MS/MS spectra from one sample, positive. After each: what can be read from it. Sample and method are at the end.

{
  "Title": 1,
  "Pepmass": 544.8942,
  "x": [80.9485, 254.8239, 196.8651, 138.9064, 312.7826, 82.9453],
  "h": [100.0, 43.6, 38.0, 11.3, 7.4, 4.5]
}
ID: Likely inorganic or metal-containing ion. (p = 0.80). It comes off at 35 s.

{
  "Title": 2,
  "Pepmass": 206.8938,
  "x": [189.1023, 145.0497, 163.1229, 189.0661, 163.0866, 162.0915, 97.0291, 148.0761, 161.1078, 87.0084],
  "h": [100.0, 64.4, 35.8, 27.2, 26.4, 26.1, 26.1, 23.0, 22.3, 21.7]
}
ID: Unknown. It comes off at 37 s.

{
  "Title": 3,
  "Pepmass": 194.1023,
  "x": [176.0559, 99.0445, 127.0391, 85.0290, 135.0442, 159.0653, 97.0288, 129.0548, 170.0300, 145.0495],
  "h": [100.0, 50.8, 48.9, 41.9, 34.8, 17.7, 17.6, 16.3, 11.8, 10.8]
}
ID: Ion C7H16NO5+, likely [M+NH4]+ of C7H12O5; structure open. (p = 0.94). It comes off at 51 s.
Assigned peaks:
159.0653 C7H11O4+ (loss of H2O + NH3)
145.0495 C6H9O4+ (loss of CH7NO)
129.0548 C6H9O3+ (loss of CH7NO2)
127.0391 C6H7O3+ (loss of CH9NO2)
99.0445 C5H7O2+ (loss of C2H9NO3)
97.0288 C5H5O2+ (loss of C2H11NO3)
85.0290 C4H5O2+

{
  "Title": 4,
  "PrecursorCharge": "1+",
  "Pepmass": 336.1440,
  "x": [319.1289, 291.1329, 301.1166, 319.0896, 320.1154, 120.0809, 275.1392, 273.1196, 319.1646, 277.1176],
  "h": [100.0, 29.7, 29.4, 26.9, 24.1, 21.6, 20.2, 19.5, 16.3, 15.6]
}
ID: Tentative composition C17H22NO6+. Some main peaks are unassigned, so the spectrum may be mixed. It comes off at 144 s.

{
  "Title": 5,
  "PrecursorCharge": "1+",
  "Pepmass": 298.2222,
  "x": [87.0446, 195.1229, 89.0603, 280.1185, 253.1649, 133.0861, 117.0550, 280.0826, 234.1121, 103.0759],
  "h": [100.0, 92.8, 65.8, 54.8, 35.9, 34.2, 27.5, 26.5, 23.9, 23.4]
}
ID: Ion C13H32NO6+, likely [M+NH4]+ of C13H28O6; structure open. This scan alone may not settle the call. (p = 0.88). It comes off at 198 s.
Assigned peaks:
253.1649 C11H25O6+ (loss of C2H7N)
195.1229 C8H19O5+
117.0550 C5H9O3+
103.0759 C5H11O2+
89.0603 C4H9O2+
87.0446 C4H7O2+

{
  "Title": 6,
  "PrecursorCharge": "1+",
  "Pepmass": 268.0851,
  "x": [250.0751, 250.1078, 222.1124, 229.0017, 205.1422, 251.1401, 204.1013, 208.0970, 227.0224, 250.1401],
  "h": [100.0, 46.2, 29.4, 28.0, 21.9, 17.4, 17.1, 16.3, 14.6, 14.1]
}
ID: Likely metal adduct ion. (p = 0.62). It comes off at 227 s.

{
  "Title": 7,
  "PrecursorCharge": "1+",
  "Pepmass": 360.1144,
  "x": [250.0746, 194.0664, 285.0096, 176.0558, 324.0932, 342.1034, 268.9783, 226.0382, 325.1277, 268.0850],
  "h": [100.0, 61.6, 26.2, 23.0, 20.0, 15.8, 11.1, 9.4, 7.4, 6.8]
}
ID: Formula candidates: C12H26NO7S2+ (score 0.25, explains 45%). Losses from the precursor: 2 H2O to 324.0932. It comes off at 324 s.

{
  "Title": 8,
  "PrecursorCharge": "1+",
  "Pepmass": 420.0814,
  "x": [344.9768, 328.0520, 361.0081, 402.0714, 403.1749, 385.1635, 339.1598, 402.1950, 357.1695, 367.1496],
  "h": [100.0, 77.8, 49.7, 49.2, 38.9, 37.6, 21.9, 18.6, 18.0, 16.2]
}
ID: Losses from the precursor: H2O to 402.0714, C3H9N to 361.0081. It comes off at 392 s.

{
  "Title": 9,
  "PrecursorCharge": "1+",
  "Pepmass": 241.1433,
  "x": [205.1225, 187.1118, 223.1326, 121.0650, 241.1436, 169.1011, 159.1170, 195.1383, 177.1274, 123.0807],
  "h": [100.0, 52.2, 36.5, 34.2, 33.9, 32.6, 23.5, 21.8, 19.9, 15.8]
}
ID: Ion C13H21O4+, likely [M+H]+ of C13H20O4; structure open. (p = 0.78). It comes off at 404 s.
Assigned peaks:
241.1436 C13H21O4+ (precursor)
205.1225 C13H17O2+ (loss of 2 H2O)
195.1383 C12H19O2+ (loss of CH2O2)
187.1118 C13H15O+ (loss of 3 H2O)
177.1274 C12H17O+ (loss of CH2O2 + H2O)
169.1011 C13H13+ (loss of H8O4)
159.1170 C12H15+ (loss of CH6O4)
123.0807 C8H11O+
121.0650 C8H9O+

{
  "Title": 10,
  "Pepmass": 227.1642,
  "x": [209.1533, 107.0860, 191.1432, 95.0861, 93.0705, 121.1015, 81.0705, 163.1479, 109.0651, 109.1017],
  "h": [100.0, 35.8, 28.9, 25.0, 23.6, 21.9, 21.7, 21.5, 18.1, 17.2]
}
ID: Ion C13H23O3+, likely [M+H]+ of C13H22O3; structure open. (p = 0.84). It comes off at 511 s.
Assigned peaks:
209.1533 C13H21O2+ (loss of H2O)
191.1432 C13H19O+ (loss of 2 H2O)
163.1479 C12H19+ (loss of CH2O2 + H2O)
109.1017 C8H13+
109.0651 C7H9O+
107.0860 C8H11+
95.0861 C7H11+
93.0705 C7H9+
81.0705 C6H9+

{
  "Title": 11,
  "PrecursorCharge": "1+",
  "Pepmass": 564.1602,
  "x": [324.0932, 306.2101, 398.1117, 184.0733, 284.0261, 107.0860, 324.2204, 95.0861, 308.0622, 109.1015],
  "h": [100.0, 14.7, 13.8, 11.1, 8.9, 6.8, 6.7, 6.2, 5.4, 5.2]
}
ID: By mass alone: 109.1015 C8H13+, 107.0860 C8H11+, 95.0861 C7H11+. It comes off at 618 s.

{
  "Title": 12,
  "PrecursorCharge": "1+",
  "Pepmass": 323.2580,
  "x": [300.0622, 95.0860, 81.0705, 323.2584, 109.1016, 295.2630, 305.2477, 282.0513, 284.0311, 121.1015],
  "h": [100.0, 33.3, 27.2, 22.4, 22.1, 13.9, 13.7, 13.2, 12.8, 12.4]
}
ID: The ion is C20H35O3+. It comes off at 628 s.

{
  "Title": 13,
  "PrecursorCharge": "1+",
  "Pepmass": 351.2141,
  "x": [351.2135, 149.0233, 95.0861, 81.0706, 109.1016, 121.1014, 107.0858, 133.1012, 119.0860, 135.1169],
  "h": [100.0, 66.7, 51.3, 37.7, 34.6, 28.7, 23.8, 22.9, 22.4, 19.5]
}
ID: Ion C18H32NaO5+, likely [M+Na]+ of C18H32O5; structure open. Another ion of the same compound would help confirm this. (p = 0.80). It comes off at 631 s.
Assigned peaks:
351.2135 C18H32NaO5+ (precursor)
135.1169 C10H15+
119.0860 C9H11+
109.1016 C8H13+
107.0858 C8H11+
95.0861 C7H11+
81.0706 C6H9+

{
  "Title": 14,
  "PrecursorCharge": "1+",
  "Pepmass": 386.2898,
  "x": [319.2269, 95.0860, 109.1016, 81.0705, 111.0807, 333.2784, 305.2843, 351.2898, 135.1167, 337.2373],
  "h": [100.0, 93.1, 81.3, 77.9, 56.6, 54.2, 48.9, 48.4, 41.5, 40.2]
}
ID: Tentative composition C21H40NO5+. (p = 0.87). It comes off at 632 s.
Assigned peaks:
319.2269 C20H31O3+ (loss of CH9NO2)
135.1167 C10H15+
111.0807 C7H11O+
109.1016 C8H13+
95.0860 C7H11+
81.0705 C6H9+
Structure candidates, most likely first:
Carboprost, CCCCCC(C)(O)C=CC1C(O)CC(O)C1CC=CCCCC(=O)O as [M+NH4]+, p=0.25
Mycestericin E, CCCCCCC(=O)CCCCCCC=CCCC(O)C(N)(CO)C(=O)O as [M+H]+, p=0.03
not listed, p=0.72

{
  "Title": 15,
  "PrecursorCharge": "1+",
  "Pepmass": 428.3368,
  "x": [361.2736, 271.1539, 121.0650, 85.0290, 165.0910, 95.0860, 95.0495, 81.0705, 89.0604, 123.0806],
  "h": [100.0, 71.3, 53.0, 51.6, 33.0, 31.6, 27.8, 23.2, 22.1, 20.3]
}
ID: Ion C24H46NO5+, likely [M+NH4]+ of C24H42O5; structure open. (p = 0.96). It comes off at 650 s.
Assigned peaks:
271.1539 C14H23O5+
165.0910 C10H13O2+
123.0806 C8H11O+
121.0650 C8H9O+
95.0860 C7H11+
95.0495 C6H7O+
85.0290 C4H5O2+
81.0705 C6H9+

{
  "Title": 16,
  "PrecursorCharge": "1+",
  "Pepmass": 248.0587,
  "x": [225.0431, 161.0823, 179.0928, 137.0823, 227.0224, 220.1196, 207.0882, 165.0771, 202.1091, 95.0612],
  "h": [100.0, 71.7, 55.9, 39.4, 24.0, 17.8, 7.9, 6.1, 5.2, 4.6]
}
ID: By mass alone: 161.0823 C8H9N4+. It comes off at 670 s.

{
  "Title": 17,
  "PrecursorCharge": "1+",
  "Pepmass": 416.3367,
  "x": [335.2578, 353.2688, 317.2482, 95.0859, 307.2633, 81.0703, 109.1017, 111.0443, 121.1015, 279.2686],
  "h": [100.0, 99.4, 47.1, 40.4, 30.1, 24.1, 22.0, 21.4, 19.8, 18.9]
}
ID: Ion C23H46NO5+, likely [M+NH4]+ of C23H42O5; structure open. (p = 0.98). It comes off at 675 s.
Assigned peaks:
353.2688 C21H37O4+ (loss of C2H9NO)
317.2482 C21H33O2+ (loss of C2H13NO3)
307.2633 C20H35O2+
279.2686 C19H35O+
111.0443 C6H7O2+
109.1017 C8H13+
95.0859 C7H11+
81.0703 C6H9+

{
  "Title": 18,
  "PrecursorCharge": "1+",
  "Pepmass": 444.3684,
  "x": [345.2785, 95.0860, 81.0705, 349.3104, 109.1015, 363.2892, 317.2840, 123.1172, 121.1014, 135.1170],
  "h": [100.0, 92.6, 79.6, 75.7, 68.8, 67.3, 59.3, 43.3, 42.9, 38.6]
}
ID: Ion C25H50NO5+, likely [M+NH4]+ of C25H46O5; structure open. (p = 0.98). It comes off at 680 s.
Assigned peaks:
349.3104 C23H41O2+ (loss of C2H9NO3)
317.2840 C22H37O+
135.1170 C10H15+
123.1172 C9H15+
109.1015 C8H13+
95.0860 C7H11+
81.0705 C6H9+

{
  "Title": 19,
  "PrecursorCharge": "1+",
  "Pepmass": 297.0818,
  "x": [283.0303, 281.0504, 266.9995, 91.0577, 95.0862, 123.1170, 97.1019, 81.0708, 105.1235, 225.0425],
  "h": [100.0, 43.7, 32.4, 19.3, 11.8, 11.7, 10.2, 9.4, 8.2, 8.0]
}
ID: Probably not a sample metabolite as such: iron adduct ion, FeC10H25O4S+. (p = 0.68). It comes off at 688 s.

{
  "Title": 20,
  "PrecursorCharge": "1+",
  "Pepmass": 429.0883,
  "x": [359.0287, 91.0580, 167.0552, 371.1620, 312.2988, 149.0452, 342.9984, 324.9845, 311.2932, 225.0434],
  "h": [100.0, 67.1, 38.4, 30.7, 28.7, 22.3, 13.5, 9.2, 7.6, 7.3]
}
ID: Likely siloxane background ion. (p = 0.95). It comes off at 713 s.

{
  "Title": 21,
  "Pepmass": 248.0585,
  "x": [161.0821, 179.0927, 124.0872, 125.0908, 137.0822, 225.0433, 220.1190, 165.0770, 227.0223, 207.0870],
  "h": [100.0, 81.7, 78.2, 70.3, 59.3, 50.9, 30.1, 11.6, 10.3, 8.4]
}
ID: No confident match or formula. It comes off at 714 s.

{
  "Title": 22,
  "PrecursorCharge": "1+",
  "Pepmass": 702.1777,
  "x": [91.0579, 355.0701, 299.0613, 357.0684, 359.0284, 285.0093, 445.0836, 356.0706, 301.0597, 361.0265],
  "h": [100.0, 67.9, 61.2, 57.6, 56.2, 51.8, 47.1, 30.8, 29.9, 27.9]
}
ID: Likely siloxane background ion. (p = 0.95). It comes off at 741 s.

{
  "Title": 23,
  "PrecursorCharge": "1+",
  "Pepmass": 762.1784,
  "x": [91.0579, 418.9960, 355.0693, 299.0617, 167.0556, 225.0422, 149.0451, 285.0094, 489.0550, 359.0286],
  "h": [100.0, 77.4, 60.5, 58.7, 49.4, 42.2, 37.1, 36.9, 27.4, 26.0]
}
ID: Likely siloxane background ion. (p = 0.95). It comes off at 744 s.

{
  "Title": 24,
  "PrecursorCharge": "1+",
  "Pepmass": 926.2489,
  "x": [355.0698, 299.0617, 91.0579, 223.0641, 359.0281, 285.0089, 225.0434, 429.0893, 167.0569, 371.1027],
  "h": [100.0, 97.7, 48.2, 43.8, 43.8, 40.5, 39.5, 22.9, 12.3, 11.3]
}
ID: Likely siloxane background ion. (p = 0.95). It comes off at 752 s.

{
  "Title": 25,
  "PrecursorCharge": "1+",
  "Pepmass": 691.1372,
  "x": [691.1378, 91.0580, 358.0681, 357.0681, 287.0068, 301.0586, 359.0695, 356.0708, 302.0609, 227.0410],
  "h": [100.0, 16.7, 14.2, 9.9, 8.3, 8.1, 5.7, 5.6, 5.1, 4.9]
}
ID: Unknown. It comes off at 781 s.

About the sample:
Source given for the study: environmental samples
MS platform: Q Exactive
Preparation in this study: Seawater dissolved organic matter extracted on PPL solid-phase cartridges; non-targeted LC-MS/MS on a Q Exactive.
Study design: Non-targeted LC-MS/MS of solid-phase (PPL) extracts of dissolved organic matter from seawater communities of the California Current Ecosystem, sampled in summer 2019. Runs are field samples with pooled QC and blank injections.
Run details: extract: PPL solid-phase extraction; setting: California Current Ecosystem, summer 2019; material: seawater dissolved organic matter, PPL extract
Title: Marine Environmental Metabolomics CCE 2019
